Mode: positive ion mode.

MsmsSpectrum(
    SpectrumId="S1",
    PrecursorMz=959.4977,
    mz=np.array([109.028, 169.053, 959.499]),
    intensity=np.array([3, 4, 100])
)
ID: Best ion formula, uncertain: C49H76NaO17+. A better scan would help confirm this. Retention 6.7 min.

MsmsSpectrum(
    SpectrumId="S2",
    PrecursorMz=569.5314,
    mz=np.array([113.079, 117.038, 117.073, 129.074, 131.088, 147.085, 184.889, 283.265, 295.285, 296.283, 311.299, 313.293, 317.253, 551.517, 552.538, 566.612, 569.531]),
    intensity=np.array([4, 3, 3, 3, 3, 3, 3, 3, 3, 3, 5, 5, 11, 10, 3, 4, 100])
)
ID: Reads as inorganic or metal-containing ion. A better scan would help confirm this. (p = 0.70). Retention 8.5 min.

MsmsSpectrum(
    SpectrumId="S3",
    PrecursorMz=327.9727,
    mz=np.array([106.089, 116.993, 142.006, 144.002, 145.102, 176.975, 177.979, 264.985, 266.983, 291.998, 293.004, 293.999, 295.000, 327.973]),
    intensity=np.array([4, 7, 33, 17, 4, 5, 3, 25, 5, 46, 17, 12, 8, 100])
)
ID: Ion C9H6Cl2F6NO+, likely [M+H]+ of C9H5Cl2F6NO; structure open. (p = 0.88). Retention 6.5 min.
Peak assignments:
142.006 C6H5ClNO+
144.002 C6H4ClFN+
176.975 C6H5Cl2NO+•
264.985 C8H4ClF6O+ loss of CH2ClN
291.998 C9H5ClF6NO+ loss of HCl
327.973 precursor
Chance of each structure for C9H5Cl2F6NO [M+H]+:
2,5-dichloro-4-(1,1,2,3,3,3-hexafluoropropoxy)aniline, Nc1cc(Cl)c(OC(F)(F)C(F)C(F)(F)F)cc1Cl, p=0.48
Nc1c(Cl)cc(OC(F)(F)C(F)C(F)(F)F)cc1Cl (in silico), p=0.03
something else, p=0.49

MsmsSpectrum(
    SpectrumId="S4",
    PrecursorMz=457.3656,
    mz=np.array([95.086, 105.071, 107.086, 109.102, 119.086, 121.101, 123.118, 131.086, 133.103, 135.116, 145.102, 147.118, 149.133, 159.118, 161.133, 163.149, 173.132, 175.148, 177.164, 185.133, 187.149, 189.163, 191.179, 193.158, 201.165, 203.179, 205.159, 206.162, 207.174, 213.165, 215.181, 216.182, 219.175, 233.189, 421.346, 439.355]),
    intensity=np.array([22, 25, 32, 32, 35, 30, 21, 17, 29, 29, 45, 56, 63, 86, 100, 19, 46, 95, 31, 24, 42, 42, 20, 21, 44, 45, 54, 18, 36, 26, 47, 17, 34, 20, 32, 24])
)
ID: Ion C30H49O3+, likely [M+H]+ of C30H48O3; structure open. Class: Prenol lipids. (p = 0.73). Retention 6.0 min.
Peak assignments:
95.086 C7H11+
105.071 C8H9+
107.086 C8H11+
109.102 C8H13+
119.086 C9H11+
121.101 C9H13+
123.118 C9H15+
131.086 C10H11+
135.116 C10H15+
145.102 C11H13+
147.118 C11H15+
149.133 C11H17+
159.118 C12H15+
161.133 C12H17+
163.149 C12H19+
173.132 C13H17+
177.164 C13H21+
185.133 C14H17+
187.149 C14H19+
189.163 C14H21+
201.165 C15H21+
203.179 C15H23+
205.159 C14H21O+
213.165 C16H21+
215.181 C16H23+
219.175 C15H23O+
421.346 C30H45O+ loss of 2 H2O

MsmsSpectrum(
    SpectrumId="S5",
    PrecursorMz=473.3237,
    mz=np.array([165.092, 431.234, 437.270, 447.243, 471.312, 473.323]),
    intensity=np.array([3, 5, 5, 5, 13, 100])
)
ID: Composition C27H46NaO5+; not identified further. A better scan would help confirm this. Retention 6.2 min.

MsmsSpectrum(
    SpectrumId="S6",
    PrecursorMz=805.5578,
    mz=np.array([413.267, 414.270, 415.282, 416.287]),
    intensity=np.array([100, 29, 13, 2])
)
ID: Tentatively CC(CCC(=O)O)C1CCC2C3C(O)CC4CC(OC(=O)CCC(C)C5CCC6C7C(O)CC8CC(O)CCC8(C)C7CC(O)C56C)CCC4(C)C3CCC12C or a related isomer (C48H78O8, [M+Na]+). Another ion of the same compound would help confirm this. (p = 0.50). Retention 6.2 min.
Peak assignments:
413.267 C24H38NaO4+
415.282 C24H40NaO4+

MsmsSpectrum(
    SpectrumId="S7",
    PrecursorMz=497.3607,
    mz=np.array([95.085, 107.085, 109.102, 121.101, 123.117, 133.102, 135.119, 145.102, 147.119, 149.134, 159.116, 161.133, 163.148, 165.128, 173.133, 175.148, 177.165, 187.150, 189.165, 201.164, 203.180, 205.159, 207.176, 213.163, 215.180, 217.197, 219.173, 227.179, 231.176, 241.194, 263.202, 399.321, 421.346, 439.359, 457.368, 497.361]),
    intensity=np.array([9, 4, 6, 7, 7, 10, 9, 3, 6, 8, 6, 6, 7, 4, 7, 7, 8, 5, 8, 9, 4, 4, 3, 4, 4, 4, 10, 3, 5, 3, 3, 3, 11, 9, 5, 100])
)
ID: Best ion formula, uncertain: C30H50NaO4+. (p = 0.69). Retention 6.5 min.
Peak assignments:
95.085 C7H11+
109.102 C8H13+
121.101 C9H13+
123.117 C9H15+
133.102 C10H13+
145.102 C11H13+
149.134 C11H17+
161.133 C12H17+
163.148 C12H19+
165.128 C11H17O+
173.133 C13H17+
175.148 C13H19+
177.165 C13H21+
189.165 C14H21+
201.164 C15H21+
203.180 C15H23+
205.159 C14H21O+
215.180 C16H23+
217.197 C16H25+
219.173 C13H24NaO+
227.179 C17H23+
231.176 C16H23O+
263.202 C17H27O2+
421.346 C28H46NaO+ loss of C2H4O3
439.359 C30H47O2+ loss of H3NaO2
497.361 precursor

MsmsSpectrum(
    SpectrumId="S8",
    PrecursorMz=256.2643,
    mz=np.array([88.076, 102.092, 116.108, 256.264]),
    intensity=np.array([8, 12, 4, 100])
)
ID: Likely Palmitamide, CCCCCCCCCCCCCCCC(N)=O or a close isomer (C16H33NO, [M+H]+). Class: Fatty Acyls. (p = 0.76). Retention 7.9 min.
Peak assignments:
88.076 C4H10NO+
102.092 C5H12NO+
116.108 C6H14NO+
256.264 precursor
Chance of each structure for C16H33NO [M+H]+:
Palmitamide, CCCCCCCCCCCCCCCC(N)=O, p=0.76
something else, p=0.24

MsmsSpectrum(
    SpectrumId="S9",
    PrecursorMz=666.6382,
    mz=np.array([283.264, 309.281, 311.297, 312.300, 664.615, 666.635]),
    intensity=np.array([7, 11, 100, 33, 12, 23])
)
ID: Best ion formula, uncertain: C42H84NO4+. (p = 0.64). Retention 9.1 min.
Peak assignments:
283.264 C18H35O2+
309.281 C20H37O2+
311.297 C20H39O2+
666.635 precursor
Chance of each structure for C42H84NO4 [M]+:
dimethylbis[2-(octadecanoyloxy)ethyl]azanium, CCCCCCCCCCCCCCCCCC(=O)OCC[N+](C)(C)CCOC(=O)CCCCCCCCCCCCCCCCC, p=0.30
something else, p=0.70

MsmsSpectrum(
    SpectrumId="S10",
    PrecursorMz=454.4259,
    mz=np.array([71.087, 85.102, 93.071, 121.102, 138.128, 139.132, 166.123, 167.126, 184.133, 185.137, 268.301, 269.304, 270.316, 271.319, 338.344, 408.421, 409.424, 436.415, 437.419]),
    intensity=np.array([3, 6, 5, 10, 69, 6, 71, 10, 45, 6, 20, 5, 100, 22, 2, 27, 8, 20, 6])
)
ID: Tentatively 10-(octadecylamino)-10-oxodecanoic acid, CCCCCCCCCCCCCCCCCCNC(=O)CCCCCCCCC(=O)O or a related isomer (C28H55NO3, [M+H]+). Class: Fatty Acyls. (p = 0.69). Retention 9.3 min.
Peak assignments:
85.102 C6H13+
93.071 C7H9+
121.102 C9H13+
138.128 C9H16N+
166.123 C10H16NO+
184.133 C10H18NO2+
268.301 C18H38N+
270.316 C18H40N+
408.421 C27H54NO+ loss of CH2O2
436.415 C28H54NO2+ loss of H2O
Chance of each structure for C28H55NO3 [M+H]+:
10-(octadecylamino)-10-oxodecanoic acid, CCCCCCCCCCCCCCCCCCNC(=O)CCCCCCCCC(=O)O, p=0.69
something else, p=0.31

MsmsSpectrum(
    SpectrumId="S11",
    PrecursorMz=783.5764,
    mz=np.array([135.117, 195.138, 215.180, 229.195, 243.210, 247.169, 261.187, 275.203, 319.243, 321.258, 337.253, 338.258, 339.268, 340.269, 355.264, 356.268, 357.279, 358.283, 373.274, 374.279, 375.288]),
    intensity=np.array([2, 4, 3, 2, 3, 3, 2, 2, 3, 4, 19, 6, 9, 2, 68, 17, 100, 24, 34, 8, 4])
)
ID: Tentatively CC(CCC(=O)O)C1CCC2C3C(O)CC4CC(OC(=O)CCC(C)C5CCC6C7C(O)CC8CC(O)CCC8(C)C7CC(O)C56C)CCC4(C)C3CCC12C or a related isomer (C48H78O8, [M+H]+). (p = 0.52). Retention 6.2 min.
Peak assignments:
321.258 C24H33+
337.253 C24H33O+
355.264 C24H35O2+
357.279 C24H37O2+
373.274 C24H37O3+
Chance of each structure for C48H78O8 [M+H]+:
CC(CCC(=O)O)C1CCC2C3C(O)CC4CC(OC(=O)CCC(C)C5CCC6C7C(O)CC8CC(O)CCC8(C)C7CC(O)C56C)CCC4(C)C3CCC12C, p=0.38
CC(CCC(=O)OC1CCC2(C)C(C1)CC(O)C1C2CC(O)C2(C)C(C(C)CCC(=O)O)CCC12)C1CCC2C3CCC4CC(O)CCC4(C)C3CC(O)C12C, p=0.10
CC(CCC(=O)OC1CCC2(C)C(C1)CC(O)C1C2CC(O)C2(C)C(C(C)CCC(=O)O)CCC12)C1CCC2C3C(O)CC4CC(O)CCC4(C)C3CCC12C, p=0.07
something else, p=0.45

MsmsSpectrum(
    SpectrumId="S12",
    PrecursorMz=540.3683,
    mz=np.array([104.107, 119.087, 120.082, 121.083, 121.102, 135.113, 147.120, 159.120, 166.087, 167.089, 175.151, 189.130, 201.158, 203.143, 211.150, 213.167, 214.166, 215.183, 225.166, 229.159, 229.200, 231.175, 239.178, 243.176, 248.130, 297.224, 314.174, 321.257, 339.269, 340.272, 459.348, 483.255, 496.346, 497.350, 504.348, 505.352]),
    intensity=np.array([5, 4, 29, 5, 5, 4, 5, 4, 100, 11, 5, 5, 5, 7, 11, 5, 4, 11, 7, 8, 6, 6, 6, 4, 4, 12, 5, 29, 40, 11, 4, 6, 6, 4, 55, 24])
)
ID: [M+H]+ of C33H49NO5, probably Phe-DCA, CC(CCC(=O)NC(Cc1ccccc1)C(=O)O)C1CCC2C3CCC4CC(O)CCC4(C)C3CC(O)C12C. Class: Steroids and steroid derivatives. (p = 0.71). Retention 6.4 min.
Peak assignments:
104.107 C5H14NO+
119.087 C9H11+
120.082 C8H10N+ phenylalanine immonium
121.102 C9H13+
166.087 C9H12NO2+
203.143 C14H19O+
229.159 C16H21O+
231.175 C16H23O+
243.176 C17H23O+
248.130 C14H18NO3+
339.269 C24H35O+
459.348 C29H47O4+ loss of C4H3NO
496.346 C31H46NO4+ loss of C2H4O
504.348 C33H46NO3+ loss of 2 H2O
Chance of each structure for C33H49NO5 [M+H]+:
Phe-DCA, CC(CCC(=O)NC(Cc1ccccc1)C(=O)O)C1CCC2C3CCC4CC(O)CCC4(C)C3CC(O)C12C, p=0.71
Phenylalanine conjugated chenodeoxycholic acid, CC(CCC(=O)NC(Cc1ccccc1)C(=O)O)C1CCC2C3C(O)CC4CC(O)CCC4(C)C3CCC12C, p=0.04
something else, p=0.25

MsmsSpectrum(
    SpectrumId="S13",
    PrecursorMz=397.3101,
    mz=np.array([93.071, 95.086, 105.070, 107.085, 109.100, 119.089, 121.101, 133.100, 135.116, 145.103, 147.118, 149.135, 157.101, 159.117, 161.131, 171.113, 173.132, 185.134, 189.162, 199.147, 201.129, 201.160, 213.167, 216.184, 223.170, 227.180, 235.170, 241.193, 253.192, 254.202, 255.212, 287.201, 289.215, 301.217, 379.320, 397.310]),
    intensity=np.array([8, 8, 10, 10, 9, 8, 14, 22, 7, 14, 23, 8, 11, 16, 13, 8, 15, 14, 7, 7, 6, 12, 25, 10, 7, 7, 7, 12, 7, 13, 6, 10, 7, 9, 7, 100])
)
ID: Composition C27H41O2+; not identified further. A better scan would help confirm this. Retention 6.2 min.

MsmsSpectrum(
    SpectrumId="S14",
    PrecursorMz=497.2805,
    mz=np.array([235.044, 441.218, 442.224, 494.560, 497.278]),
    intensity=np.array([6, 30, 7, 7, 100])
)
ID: Ion C28H43NaO4P+, likely [M+Na]+ of C28H43O4P; structure open. Class: Organic phosphoric acids and derivatives. Another ion of the same compound would help confirm this. (p = 0.84). Retention 8.5 min.
Peak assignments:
441.218 C24H35NaO4P+ loss of C4H8
497.278 precursor

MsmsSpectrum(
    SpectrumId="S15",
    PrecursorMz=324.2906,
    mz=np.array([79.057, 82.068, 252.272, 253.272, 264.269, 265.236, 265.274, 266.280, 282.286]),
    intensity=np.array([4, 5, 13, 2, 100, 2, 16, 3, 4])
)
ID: Composition C20H38NO2+; not identified further. A better scan would help confirm this. (p = 0.93). Retention 7.2 min.
Peak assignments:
264.269 C18H34N+ loss of C2H4O2

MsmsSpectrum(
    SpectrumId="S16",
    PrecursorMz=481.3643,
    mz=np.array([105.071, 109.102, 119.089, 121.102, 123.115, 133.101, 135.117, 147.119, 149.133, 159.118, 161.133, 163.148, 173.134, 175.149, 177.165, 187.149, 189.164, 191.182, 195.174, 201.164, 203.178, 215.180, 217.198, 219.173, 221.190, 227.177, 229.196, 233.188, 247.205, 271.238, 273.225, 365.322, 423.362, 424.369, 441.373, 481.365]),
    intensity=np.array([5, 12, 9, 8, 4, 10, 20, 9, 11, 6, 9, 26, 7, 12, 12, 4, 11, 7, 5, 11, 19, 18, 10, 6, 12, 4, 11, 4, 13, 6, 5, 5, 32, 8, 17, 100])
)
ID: Ion C30H50NaO3+, likely [M+Na]+ of C30H50O3; structure open. (p = 0.84). Retention 7.4 min.
Peak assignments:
105.071 C8H9+
109.102 C8H13+
121.102 C9H13+
133.101 C10H13+
135.117 C10H15+
149.133 C11H17+
159.118 C12H15+
161.133 C12H17+
163.148 C12H19+
173.134 C13H17+
175.149 C13H19+
177.165 C13H21+
187.149 C14H19+
189.164 C14H21+
195.174 C11H24NaO+
201.164 C15H21+
215.180 C16H23+
219.173 C13H24NaO+
221.190 C15H25O+
229.196 C17H25+
233.188 C14H26NaO+
247.205 C15H28NaO+
365.322 C27H41+
423.362 C28H48NaO+ loss of C2H2O2
424.369 C28H49NaO+•
481.365 precursor

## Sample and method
Sample origin: Acinonyx jubatus
Instrument: maXis
Treatment: beef-only diet
Extract: 50% methanol
Material: feces
Method: C18 UHPLC, maXis Q-TOF, positive mode
Data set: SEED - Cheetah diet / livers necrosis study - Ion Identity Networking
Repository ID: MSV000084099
